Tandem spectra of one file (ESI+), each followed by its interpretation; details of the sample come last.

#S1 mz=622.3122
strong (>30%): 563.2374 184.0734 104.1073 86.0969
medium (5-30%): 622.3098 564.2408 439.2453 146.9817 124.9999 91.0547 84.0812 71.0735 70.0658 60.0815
Tentatively the lipid PC 22:5;O (C30H50NO9P, [M+Na]+). Eluted at 155 s.
Annotated peaks: 622.3098 = precursor; 563.2374 = C27H41NaO9P+ loss of C3H9N; 146.9817 = C2H5NaO4P+; 104.1073 = C5H14NO+; 91.0547 = C7H7+; 86.0969 = C5H12N+; 84.0812 = C5H10N+; 70.0658 = C4H8N+; 60.0815 = C3H10N+

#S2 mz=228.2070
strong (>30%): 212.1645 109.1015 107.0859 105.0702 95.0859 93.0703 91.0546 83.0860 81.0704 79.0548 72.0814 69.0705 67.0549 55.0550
Composition C12H26N3O+; not identified further. A better scan would help confirm this. Eluted at 148 s.
Annotated peaks: 109.1015 = C8H13+ loss of C4H13N3O; 107.0859 = C8H11+ loss of C4H15N3O; 105.0702 = C8H9+ loss of C4H17N3O; 95.0859 = C7H11+ loss of C5H15N3O; 93.0703 = C7H9+ loss of C5H17N3O; 91.0546 = C7H7+ loss of C5H19N3O; 83.0860 = C6H11+ loss of C6H15N3O; 81.0704 = C6H9+ loss of C6H17N3O; 79.0548 = C6H7+ loss of C6H19N3O; 72.0814 = C4H10N+ loss of C8H16N2O; 69.0705 = C5H9+ loss of C7H17N3O; 67.0549 = C5H7+ loss of C7H19N3O; 55.0550 = C4H7+ loss of C8H19N3O

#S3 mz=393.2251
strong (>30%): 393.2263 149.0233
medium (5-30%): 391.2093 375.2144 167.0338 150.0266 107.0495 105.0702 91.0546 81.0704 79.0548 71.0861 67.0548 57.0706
Best ion formula, uncertain: C20H34NaO6+. Eluted at 148 s.
Annotated peaks: 393.2263 = precursor; 375.2144 = C20H32NaO5+ loss of H2O; 167.0338 = C8H7O4+; 149.0233 = C8H5O3+; 107.0495 = C7H7O+; 105.0702 = C8H9+; 91.0546 = C7H7+; 81.0704 = C6H9+; 79.0548 = C6H7+; 71.0861 = C5H11+; 67.0548 = C5H7+; 57.0706 = C4H9+

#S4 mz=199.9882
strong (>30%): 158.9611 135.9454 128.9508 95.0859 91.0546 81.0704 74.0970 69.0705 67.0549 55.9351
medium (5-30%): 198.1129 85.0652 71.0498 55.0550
Reads as iron adduct ion (FeC5H8N2O3+). Eluted at 154 s.

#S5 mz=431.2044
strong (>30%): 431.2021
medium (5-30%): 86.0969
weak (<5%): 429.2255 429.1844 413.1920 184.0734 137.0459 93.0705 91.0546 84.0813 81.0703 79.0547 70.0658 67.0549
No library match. Formula: undetermined. Low-mass fragments fit 93.0705 C7H9+, 91.0546 C7H7+, 86.0969 C5H12N+, 84.0813 C5H10N+, 81.0703 C6H9+, 79.0547 C6H7+, 70.0658 C4H8N+, 67.0549 C5H7+. Eluted at 150 s.

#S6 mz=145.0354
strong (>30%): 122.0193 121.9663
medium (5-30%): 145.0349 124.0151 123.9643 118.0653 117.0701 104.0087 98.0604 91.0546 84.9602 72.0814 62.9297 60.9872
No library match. Formula: undetermined. Eluted at 147 s.

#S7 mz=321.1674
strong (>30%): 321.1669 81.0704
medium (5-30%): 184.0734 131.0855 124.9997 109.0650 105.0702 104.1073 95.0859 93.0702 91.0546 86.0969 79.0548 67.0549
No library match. Formula: undetermined. Low-mass fragments fit 131.0855 C10H11+, 109.0650 C7H9O+, 105.0702 C8H9+, 104.1073 C5H14NO+, 95.0859 C7H11+, 93.0702 C7H9+, 91.0546 C7H7+, 86.0969 C5H12N+, 81.0704 C6H9+, 79.0548 C6H7+, 67.0549 C5H7+. Eluted at 154 s.

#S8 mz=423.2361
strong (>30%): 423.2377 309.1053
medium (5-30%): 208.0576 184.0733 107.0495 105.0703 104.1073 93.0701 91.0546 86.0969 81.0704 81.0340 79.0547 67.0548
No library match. Formula: undetermined. Low-mass fragments fit 107.0495 C7H7O+, 105.0703 C8H9+, 104.1073 C5H14NO+, 93.0701 C7H9+, 91.0546 C7H7+, 86.0969 C5H12N+, 81.0704 C6H9+, 81.0340 C5H5O+, 79.0547 C6H7+, 67.0548 C5H7+. Eluted at 150 s.

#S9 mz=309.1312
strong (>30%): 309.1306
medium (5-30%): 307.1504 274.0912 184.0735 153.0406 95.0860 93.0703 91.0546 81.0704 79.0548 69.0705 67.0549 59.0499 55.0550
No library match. Formula: undetermined. Low-mass fragments fit 95.0860 C7H11+, 93.0703 C7H9+, 91.0546 C7H7+, 81.0704 C6H9+, 79.0548 C6H7+, 69.0705 C5H9+, 67.0549 C5H7+, 59.0499 C3H7O+, 55.0550 C4H7+. Eluted at 153 s.

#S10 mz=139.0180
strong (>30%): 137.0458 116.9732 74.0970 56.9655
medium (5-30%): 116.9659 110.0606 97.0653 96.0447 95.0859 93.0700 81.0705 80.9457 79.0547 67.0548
Likely inorganic or metal-containing ion. A better scan would help confirm this. Eluted at 147 s.

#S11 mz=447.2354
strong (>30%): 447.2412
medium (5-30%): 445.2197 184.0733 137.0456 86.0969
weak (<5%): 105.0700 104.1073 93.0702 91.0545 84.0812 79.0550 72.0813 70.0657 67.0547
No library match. Formula: undetermined. Low-mass fragments fit 105.0700 C8H9+, 104.1073 C5H14NO+, 93.0702 C7H9+, 91.0545 C7H7+, 86.0969 C5H12N+, 84.0812 C5H10N+, 79.0550 C6H7+, 72.0813 C4H10N+, 70.0657 C4H8N+, 67.0547 C5H7+. Eluted at 148 s.

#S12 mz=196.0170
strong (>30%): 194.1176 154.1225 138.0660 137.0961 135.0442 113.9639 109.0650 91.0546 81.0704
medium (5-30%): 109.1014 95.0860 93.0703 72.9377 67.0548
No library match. Formula: undetermined. Low-mass fragments fit 91.0546 C7H7+. Eluted at 149 s.

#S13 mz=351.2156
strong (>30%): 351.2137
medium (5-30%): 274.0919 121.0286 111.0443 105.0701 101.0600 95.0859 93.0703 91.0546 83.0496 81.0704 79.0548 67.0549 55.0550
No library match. Formula: undetermined. Low-mass fragments fit 111.0443 C6H7O2+, 105.0701 C8H9+, 101.0600 C5H9O2+, 95.0859 C7H11+, 93.0703 C7H9+, 91.0546 C7H7+, 83.0496 C5H7O+, 81.0704 C6H9+, 79.0548 C6H7+, 67.0549 C5H7+, 55.0550 C4H7+. Eluted at 151 s.

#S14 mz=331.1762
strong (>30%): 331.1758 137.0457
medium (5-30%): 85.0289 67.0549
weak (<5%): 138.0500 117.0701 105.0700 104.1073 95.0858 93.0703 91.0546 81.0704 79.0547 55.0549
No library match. Candidate ion formulas, none certain: C17H23N4O3+, score 0.85. Top candidate: [M+H]+ of C17H22N4O3. Assuming C17H23N4O3+: assigned ions: 137.0457 C5H5N4O+, 85.0289 C4H5O2+, 81.0704 C6H9+, 67.0549 C5H7+. Eluted at 148 s.

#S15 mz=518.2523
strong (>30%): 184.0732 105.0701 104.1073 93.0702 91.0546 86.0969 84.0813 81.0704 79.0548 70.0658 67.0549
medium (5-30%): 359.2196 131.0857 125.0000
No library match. Candidate ion formulas, none certain: C24H41NO9P+, score 0.11. Low-mass fragments fit 131.0857 C10H11+, 105.0701 C8H9+, 104.1073 C5H14NO+, 93.0702 C7H9+, 91.0546 C7H7+, 86.0969 C5H12N+, 84.0813 C5H10N+, 81.0704 C6H9+, 79.0548 C6H7+, 70.0658 C4H8N+, 67.0549 C5H7+. Eluted at 152 s.

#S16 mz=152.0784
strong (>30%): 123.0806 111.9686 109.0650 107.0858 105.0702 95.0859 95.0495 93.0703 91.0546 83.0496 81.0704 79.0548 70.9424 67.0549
Best ion formula, uncertain: C9H11O2+. The selected precursor is its M+1 isotope peak. Eluted at 149 s.

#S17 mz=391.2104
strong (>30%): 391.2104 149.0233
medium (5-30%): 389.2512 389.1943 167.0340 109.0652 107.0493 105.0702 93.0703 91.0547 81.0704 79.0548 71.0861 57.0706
Composition C22H31O6+; not identified further. A better scan would help confirm this. Eluted at 149 s.
Annotated peaks: 391.2104 = precursor; 167.0340 = C8H7O4+; 149.0233 = C8H5O3+; 109.0652 = C7H9O+; 107.0493 = C7H7O+; 105.0702 = C8H9+; 93.0703 = C7H9+; 91.0547 = C7H7+; 81.0704 = C6H9+; 79.0548 = C6H7+; 71.0861 = C5H11+; 57.0706 = C4H9+

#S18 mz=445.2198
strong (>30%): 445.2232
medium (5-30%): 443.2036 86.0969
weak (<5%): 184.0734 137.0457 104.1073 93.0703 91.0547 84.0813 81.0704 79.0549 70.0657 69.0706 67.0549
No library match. Formula: undetermined. Low-mass fragments fit 104.1073 C5H14NO+, 93.0703 C7H9+, 91.0547 C7H7+, 86.0969 C5H12N+, 84.0813 C5H10N+, 81.0704 C6H9+, 79.0549 C6H7+, 70.0657 C4H8N+, 69.0706 C5H9+, 67.0549 C5H7+. Eluted at 149 s.

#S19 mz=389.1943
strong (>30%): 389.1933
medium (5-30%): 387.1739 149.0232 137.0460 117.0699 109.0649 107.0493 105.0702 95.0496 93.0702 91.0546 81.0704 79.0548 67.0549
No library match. Formula: undetermined. Low-mass fragments fit 117.0699 C9H9+, 107.0493 C7H7O+, 105.0702 C8H9+, 95.0496 C6H7O+, 93.0702 C7H9+, 91.0546 C7H7+, 81.0704 C6H9+, 79.0548 C6H7+, 67.0549 C5H7+. Eluted at 153 s.

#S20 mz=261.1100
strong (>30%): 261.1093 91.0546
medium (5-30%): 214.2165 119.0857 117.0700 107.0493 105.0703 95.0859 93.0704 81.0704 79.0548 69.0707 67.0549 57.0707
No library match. Formula: undetermined. Low-mass fragments fit 119.0857 C9H11+, 117.0700 C9H9+, 107.0493 C7H7O+, 105.0703 C8H9+, 95.0859 C7H11+, 93.0704 C7H9+, 91.0546 C7H7+, 81.0704 C6H9+, 79.0548 C6H7+, 69.0707 C5H9+, 67.0549 C5H7+, 57.0707 C4H9+. Eluted at 155 s.

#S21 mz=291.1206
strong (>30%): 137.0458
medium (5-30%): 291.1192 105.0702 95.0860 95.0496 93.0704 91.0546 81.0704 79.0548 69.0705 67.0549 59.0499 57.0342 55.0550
Best ion formula, uncertain: C14H20NaO5+. Another ion of the same compound would help confirm this. Eluted at 155 s.
Annotated peaks: 291.1192 = precursor; 137.0458 = C4H9O5+ loss of C10H11Na; 105.0702 = C8H9+ loss of C6H11NaO5; 95.0860 = C7H11+ loss of C7H9NaO5; 95.0496 = C6H7O+ loss of C8H13NaO4; 93.0704 = C7H9+ loss of C7H11NaO5; 91.0546 = C7H7+; 81.0704 = C6H9+; 79.0548 = C6H7+; 69.0705 = C5H9+; 67.0549 = C5H7+; 59.0499 = C3H7O+; 57.0342 = C3H5O+; 55.0550 = C4H7+

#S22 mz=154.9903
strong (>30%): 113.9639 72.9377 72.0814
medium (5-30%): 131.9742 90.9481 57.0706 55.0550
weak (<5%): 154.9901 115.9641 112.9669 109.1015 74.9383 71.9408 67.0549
Reads as iron adduct ion (FeC4H7N2O+). Eluted at 148 s.

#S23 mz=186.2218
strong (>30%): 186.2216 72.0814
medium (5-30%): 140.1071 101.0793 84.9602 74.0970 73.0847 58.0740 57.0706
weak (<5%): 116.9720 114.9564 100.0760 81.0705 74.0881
Best ion formula, uncertain: C12H28N+. Eluted at 147 s.
Annotated peaks: 186.2216 = precursor; 74.0970 = C4H12N+ loss of C8H16; 72.0814 = C4H10N+ loss of C8H18; 57.0706 = C4H9+ loss of C8H19N

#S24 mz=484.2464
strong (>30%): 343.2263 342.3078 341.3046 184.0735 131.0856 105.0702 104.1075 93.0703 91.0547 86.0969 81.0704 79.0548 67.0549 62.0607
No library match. Formula: undetermined. Low-mass fragments fit 131.0856 C10H11+, 105.0702 C8H9+, 104.1075 C5H14NO+, 93.0703 C7H9+, 91.0547 C7H7+, 86.0969 C5H12N+, 81.0704 C6H9+, 79.0548 C6H7+, 67.0549 C5H7+, 62.0607 C2H8NO+. Eluted at 154 s.

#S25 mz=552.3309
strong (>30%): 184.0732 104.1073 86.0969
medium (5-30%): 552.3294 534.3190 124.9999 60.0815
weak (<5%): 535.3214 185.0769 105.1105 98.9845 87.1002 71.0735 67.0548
Tentatively the lipid LPC 18:2;O2 (C26H50NO9P, [M+H]+). Eluted at 151 s.
Annotated peaks: 552.3294 = precursor; 534.3190 = C26H49NO8P+ loss of H2O; 184.0732 = C5H15NO4P+; 124.9999 = C2H6O4P+; 104.1073 = C5H14NO+; 86.0969 = C5H12N+; 60.0815 = C3H10N+

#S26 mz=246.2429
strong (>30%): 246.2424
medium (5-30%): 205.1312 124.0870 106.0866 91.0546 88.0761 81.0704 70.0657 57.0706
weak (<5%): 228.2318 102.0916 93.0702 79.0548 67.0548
Composition C14H32NO2+; not identified further. Eluted at 151 s.
Annotated peaks: 246.2424 = precursor; 228.2318 = C14H30NO+ loss of H2O; 93.0702 = C7H9+ loss of C7H23NO2; 81.0704 = C6H9+ loss of C8H23NO2; 79.0548 = C6H7+ loss of C8H25NO2; 67.0548 = C5H7+ loss of C9H25NO2; 57.0706 = C4H9+ loss of C10H23NO2

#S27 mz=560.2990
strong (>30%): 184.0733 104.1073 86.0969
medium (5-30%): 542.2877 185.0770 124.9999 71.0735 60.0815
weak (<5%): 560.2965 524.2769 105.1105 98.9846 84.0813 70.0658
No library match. Candidate ion formulas, none certain: C27H47NO9P+, score 0.67. Top candidate: [M+H]+ of C27H46NO9P. Assuming C27H47NO9P+: main product ions: 542.2877 C27H45NO8P+, 184.0733 C5H15NO4P+, 124.9999 C2H6O4P+, 104.1073 C5H14NO+, 98.9846 H4O4P+, 86.0969 C5H12N+, 60.0815 C3H10N+. Eluted at 150 s.

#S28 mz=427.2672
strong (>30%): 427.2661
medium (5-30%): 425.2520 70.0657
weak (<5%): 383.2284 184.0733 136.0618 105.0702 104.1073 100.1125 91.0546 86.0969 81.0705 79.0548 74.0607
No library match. Formula: undetermined. Low-mass fragments fit 105.0702 C8H9+, 104.1073 C5H14NO+, 100.1125 C6H14N+, 91.0546 C7H7+, 86.0969 C5H12N+, 81.0705 C6H9+, 79.0548 C6H7+, 74.0607 C3H8NO+, 70.0657 C4H8N+. Eluted at 150 s.

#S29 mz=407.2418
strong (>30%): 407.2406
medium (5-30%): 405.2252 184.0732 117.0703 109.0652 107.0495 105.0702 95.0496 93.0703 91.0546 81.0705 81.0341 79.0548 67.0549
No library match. Formula: undetermined. Low-mass fragments fit 117.0703 C9H9+, 109.0652 C7H9O+, 107.0495 C7H7O+, 105.0702 C8H9+, 95.0496 C6H7O+, 93.0703 C7H9+, 91.0546 C7H7+, 81.0705 C6H9+, 81.0341 C5H5O+, 79.0548 C6H7+, 67.0549 C5H7+. Eluted at 154 s.

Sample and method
Organism or sample type: Mus musculus
Acquired on: Q Exactive
Method: C8 column, positive mode, Q Exactive
Material: heart slices
Extract: methanol-water (1:1)
Latitude and longitude as deposited: 35.19 N, 97.44 W
Study: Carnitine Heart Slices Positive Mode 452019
